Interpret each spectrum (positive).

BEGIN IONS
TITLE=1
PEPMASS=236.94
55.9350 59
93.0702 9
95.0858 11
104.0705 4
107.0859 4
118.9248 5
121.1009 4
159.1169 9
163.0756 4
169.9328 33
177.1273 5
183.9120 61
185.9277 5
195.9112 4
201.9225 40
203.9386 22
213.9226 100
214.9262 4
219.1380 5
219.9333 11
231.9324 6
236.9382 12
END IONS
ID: Likely inorganic or metal-containing ion. Observed at 2.9 min.

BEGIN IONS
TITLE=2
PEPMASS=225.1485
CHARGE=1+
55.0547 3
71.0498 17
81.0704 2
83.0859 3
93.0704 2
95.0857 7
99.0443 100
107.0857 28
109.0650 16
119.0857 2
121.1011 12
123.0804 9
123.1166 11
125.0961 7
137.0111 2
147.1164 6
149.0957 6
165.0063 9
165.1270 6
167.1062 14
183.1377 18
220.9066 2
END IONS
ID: Fragments with one fitting formula: 125.0961 C8H13O+, 123.1166 C9H15+, 123.0804 C8H11O+, 109.0650 C7H9O+, 107.0857 C8H11+, 99.0443 C5H7O2+, 95.0857 C7H11+, 71.0498 C4H7O+. Observed at 2.9 min.

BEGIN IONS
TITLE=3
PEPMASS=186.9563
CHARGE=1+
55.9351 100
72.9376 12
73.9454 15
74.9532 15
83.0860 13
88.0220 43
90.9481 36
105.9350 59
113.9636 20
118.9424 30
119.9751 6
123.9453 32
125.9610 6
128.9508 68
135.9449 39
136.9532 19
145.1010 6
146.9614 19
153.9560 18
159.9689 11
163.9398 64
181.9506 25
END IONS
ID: Likely inorganic or metal-containing ion. Observed at 2.9 min.

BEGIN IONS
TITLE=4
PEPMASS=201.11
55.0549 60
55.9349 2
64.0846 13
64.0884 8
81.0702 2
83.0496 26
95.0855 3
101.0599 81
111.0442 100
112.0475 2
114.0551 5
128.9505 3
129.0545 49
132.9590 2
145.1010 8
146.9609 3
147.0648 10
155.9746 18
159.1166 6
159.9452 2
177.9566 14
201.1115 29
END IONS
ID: The ion at 101.0599 would be the monomer if this is a proton-bound dimer. Fragments with one fitting formula: 129.0545 C6H9O3+. Observed at 2.9 min.

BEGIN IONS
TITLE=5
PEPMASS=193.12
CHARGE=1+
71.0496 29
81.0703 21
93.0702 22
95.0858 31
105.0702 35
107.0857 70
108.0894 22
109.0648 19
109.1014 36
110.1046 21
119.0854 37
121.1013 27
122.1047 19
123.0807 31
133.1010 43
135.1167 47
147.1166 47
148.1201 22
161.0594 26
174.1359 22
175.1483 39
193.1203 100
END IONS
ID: Fragments with one fitting formula: 123.0807 C8H11O+, 119.0854 C9H11+, 109.1014 C8H13+, 95.0858 C7H11+, 81.0703 C6H9+, 71.0496 C4H7O+. Observed at 3.0 min.

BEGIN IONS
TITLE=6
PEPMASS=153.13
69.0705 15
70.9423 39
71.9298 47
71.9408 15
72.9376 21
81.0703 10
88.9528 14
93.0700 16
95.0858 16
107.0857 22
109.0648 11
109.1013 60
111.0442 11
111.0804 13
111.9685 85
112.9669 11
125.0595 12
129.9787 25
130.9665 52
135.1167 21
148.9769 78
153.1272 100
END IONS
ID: No annotation. Observed at 3.0 min.

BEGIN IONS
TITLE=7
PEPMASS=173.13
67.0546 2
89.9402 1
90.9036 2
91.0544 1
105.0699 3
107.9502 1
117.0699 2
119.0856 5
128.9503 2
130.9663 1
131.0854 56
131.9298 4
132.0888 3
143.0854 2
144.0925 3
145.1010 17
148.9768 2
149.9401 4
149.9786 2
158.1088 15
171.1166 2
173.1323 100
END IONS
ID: Unknown. Observed at 3.0 min.

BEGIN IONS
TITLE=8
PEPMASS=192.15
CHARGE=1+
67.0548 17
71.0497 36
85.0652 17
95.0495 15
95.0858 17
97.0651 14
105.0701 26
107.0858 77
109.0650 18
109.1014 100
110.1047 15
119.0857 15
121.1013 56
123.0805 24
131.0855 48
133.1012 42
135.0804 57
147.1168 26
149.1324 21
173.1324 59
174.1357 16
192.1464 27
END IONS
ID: Fragments with one fitting formula: 149.1324 C11H17+, 135.0804 C9H11O+, 131.0855 C10H11+, 123.0805 C8H11O+, 119.0857 C9H11+, 109.1014 C8H13+, 107.0858 C8H11+, 105.0701 C8H9+, 95.0858 C7H11+, 67.0548 C5H7+. Observed at 3.0 min.

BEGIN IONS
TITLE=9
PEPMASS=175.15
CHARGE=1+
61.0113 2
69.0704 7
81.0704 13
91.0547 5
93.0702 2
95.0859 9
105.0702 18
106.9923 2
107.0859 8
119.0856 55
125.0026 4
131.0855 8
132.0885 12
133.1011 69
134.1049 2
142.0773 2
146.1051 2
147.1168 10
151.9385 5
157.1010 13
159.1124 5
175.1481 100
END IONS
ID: Fragments with one fitting formula: 131.0855 C10H11+, 119.0856 C9H11+, 107.0859 C8H11+, 105.0702 C8H9+, 95.0859 C7H11+, 91.0547 C7H7+, 81.0704 C6H9+, 69.0704 C5H9+. Observed at 3.0 min.

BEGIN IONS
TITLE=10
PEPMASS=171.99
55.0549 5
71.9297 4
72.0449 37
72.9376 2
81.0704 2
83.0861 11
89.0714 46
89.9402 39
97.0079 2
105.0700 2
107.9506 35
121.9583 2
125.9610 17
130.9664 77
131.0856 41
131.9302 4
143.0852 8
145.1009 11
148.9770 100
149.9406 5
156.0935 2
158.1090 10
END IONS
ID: Likely inorganic or metal-containing ion. Observed at 3.0 min.

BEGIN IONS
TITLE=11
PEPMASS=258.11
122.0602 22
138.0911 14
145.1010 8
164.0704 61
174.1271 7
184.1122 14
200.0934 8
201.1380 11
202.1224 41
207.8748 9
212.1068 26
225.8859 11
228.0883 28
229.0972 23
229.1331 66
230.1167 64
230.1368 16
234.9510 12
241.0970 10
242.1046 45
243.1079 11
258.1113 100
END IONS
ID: Fragments with one fitting formula: 122.0602 C7H8NO+. Observed at 3.0 min.

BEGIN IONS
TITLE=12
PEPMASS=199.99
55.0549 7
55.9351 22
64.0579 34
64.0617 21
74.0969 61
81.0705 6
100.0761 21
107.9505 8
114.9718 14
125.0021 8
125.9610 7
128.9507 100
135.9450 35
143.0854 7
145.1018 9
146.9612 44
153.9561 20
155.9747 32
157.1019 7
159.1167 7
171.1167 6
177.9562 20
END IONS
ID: Likely iron adduct ion: FeC4H13O3Cl+. Observed at 3.0 min.

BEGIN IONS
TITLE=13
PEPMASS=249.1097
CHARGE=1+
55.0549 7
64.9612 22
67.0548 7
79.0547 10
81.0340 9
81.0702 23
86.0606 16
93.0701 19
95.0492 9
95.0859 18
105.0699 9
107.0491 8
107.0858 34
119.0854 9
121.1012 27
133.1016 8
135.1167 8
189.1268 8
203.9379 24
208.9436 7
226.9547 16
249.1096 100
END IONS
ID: Fragments with one fitting formula: 119.0854 C9H11+, 107.0858 C8H11+, 107.0491 C7H7O+, 105.0699 C8H9+, 95.0859 C7H11+, 95.0492 C6H7O+, 93.0701 C7H9+, 86.0606 C4H8NO+, 81.0702 C6H9+, 81.0340 C5H5O+, 79.0547 C6H7+, 67.0548 C5H7+, 55.0549 C4H7+. Observed at 3.0 min.

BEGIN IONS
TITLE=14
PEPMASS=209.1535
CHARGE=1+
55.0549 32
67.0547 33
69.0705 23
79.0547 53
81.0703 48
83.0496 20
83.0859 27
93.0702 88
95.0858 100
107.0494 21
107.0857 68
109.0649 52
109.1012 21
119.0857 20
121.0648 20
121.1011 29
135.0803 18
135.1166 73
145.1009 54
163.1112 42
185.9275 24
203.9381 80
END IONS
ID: Fragments with one fitting formula: 135.0803 C9H11O+, 121.0648 C8H9O+, 119.0857 C9H11+, 109.1012 C8H13+, 109.0649 C7H9O+, 107.0857 C8H11+, 107.0494 C7H7O+, 95.0858 C7H11+, 93.0702 C7H9+, 83.0859 C6H11+, 83.0496 C5H7O+, 81.0703 C6H9+, 79.0547 C6H7+, 69.0705 C5H9+, 67.0547 C5H7+, 55.0549 C4H7+. Observed at 3.0 min.

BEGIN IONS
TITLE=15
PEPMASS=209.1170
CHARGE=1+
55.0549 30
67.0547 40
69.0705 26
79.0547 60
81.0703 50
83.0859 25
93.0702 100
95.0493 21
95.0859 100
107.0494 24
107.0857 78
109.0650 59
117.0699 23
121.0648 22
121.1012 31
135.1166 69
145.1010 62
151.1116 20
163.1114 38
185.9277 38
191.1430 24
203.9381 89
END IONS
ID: Fragments with one fitting formula: 151.1116 C10H15O+, 121.0648 C8H9O+, 117.0699 C9H9+, 109.0650 C7H9O+, 107.0857 C8H11+, 107.0494 C7H7O+, 95.0859 C7H11+, 95.0493 C6H7O+, 93.0702 C7H9+, 83.0859 C6H11+, 81.0703 C6H9+, 79.0547 C6H7+, 69.0705 C5H9+, 67.0547 C5H7+, 55.0549 C4H7+. Observed at 3.0 min.

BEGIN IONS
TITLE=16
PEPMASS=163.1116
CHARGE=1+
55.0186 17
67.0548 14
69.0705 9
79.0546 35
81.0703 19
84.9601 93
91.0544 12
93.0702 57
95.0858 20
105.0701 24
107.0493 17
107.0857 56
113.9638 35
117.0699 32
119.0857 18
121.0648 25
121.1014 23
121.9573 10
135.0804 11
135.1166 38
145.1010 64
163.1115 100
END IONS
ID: Fragments with one fitting formula: 135.0804 C9H11O+, 121.0648 C8H9O+, 119.0857 C9H11+, 117.0699 C9H9+, 107.0857 C8H11+, 107.0493 C7H7O+, 105.0701 C8H9+, 95.0858 C7H11+, 93.0702 C7H9+, 91.0544 C7H7+, 81.0703 C6H9+, 79.0546 C6H7+, 69.0705 C5H9+, 67.0548 C5H7+. Observed at 3.0 min.

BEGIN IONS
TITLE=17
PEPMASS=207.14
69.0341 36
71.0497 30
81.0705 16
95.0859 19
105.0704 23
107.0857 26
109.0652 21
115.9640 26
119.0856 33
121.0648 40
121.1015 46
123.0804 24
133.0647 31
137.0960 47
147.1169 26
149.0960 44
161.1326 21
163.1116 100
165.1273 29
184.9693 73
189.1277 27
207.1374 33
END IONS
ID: Fragments with one fitting formula: 161.1326 C12H17+, 119.0856 C9H11+, 109.0652 C7H9O+, 107.0857 C8H11+, 105.0704 C8H9+, 95.0859 C7H11+, 81.0705 C6H9+, 71.0497 C4H7O+, 69.0341 C4H5O+. Observed at 3.0 min.

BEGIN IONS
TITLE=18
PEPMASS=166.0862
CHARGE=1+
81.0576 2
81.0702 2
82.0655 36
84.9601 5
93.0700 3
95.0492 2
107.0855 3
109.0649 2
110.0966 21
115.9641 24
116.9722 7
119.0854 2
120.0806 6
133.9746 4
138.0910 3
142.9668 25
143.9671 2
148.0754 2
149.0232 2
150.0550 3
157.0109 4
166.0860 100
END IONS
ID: Fragments with one fitting formula: 120.0806 C8H10N+, 110.0966 C7H12N+, 109.0649 C7H9O+, 107.0855 C8H11+, 93.0700 C7H9+, 82.0655 C5H8N+. Often a marker: 120.0806 (phenylalanine immonium); isomers are possible. Observed at 3.0 min.

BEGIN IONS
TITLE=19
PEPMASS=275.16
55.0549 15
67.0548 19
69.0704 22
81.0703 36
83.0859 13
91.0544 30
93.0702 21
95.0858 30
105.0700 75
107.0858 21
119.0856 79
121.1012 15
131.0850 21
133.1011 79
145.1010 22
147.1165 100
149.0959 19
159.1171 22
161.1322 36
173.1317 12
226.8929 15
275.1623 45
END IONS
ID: Fragments with one fitting formula: 161.1322 C12H17+, 119.0856 C9H11+, 107.0858 C8H11+, 105.0700 C8H9+, 95.0858 C7H11+, 93.0702 C7H9+, 91.0544 C7H7+, 83.0859 C6H11+, 81.0703 C6H9+, 69.0704 C5H9+, 67.0548 C5H7+, 55.0549 C4H7+. Often a marker: 91.0544 (benzyl or tropylium); isomers are possible. Observed at 3.1 min.

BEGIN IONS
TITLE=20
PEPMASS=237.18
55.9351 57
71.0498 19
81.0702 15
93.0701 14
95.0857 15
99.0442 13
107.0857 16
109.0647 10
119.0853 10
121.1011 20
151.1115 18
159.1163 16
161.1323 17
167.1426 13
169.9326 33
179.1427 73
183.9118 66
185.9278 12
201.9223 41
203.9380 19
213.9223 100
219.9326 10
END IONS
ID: Unknown. Observed at 3.1 min.

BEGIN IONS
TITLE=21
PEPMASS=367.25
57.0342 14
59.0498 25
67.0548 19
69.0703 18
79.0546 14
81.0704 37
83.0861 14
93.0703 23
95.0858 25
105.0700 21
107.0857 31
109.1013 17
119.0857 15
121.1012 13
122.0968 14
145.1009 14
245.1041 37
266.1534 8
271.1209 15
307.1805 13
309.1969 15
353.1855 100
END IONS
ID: Fragments with one fitting formula: 122.0968 C8H12N+, 119.0857 C9H11+, 109.1013 C8H13+, 107.0857 C8H11+, 105.0700 C8H9+, 95.0858 C7H11+, 93.0703 C7H9+, 83.0861 C6H11+, 81.0704 C6H9+, 79.0546 C6H7+, 69.0703 C5H9+, 67.0548 C5H7+, 59.0498 C3H7O+, 57.0342 C3H5O+. Observed at 3.1 min.

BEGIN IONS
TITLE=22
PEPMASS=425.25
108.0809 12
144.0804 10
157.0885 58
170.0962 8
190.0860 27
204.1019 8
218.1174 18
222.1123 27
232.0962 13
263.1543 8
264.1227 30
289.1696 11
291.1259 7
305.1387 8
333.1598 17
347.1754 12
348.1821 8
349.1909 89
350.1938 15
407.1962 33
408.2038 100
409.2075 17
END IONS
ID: Fragments with one fitting formula: 170.0962 C12H12N+, 144.0804 C10H10N+, 108.0809 C7H10N+. Observed at 3.1 min.

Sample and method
Organism or sample type: Euphorbiaceae
MS platform: Q-Exactive Plus
Preparation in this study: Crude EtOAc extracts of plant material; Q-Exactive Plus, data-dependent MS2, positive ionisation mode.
Extract: ethyl acetate
Setting: New Caledonia
Material: plant crude extract
Method: Q-Exactive Plus, ddMS2, positive mode
Project: New Caledonian Euphorbiaceae part1
